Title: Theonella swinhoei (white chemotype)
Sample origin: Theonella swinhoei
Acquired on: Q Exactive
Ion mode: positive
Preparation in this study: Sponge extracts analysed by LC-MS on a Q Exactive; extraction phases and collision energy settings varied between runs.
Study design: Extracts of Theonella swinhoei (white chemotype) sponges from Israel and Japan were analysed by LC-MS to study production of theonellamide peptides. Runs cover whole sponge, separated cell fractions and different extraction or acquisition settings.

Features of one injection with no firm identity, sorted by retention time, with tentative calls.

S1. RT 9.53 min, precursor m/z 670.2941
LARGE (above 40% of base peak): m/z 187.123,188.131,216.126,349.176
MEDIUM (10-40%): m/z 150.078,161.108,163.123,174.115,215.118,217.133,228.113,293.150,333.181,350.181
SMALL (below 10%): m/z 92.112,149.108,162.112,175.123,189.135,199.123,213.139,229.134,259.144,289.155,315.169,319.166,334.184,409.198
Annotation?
Fragments with one fitting formula: 163.123 C10H15N2+, 161.108 C10H13N2+, 150.078 C6H8N5+, 149.108 C9H13N2+. Formula: undetermined. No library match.

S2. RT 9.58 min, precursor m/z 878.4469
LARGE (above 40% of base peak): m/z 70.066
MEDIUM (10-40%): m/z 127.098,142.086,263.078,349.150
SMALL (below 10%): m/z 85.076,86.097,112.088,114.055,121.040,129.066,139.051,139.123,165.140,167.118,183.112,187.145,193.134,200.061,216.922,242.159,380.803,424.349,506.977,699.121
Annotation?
Fragments with one fitting formula: 139.123 C8H15N2+, 127.098 C5H11N4+, 86.097 C5H12N+, 85.076 C4H9N2+, 70.066 C4H8N+. Formula: undetermined. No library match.

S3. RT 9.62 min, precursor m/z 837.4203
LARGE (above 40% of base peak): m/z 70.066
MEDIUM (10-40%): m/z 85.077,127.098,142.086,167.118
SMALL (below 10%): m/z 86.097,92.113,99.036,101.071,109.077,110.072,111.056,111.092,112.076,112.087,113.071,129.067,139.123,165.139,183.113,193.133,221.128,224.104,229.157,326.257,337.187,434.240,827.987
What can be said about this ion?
Fragments with one fitting formula: 139.123 C8H15N2+, 127.098 C5H11N4+, 113.071 C5H9N2O+, 85.077 C4H9N2+, 70.066 C4H8N+. Formula: undetermined. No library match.
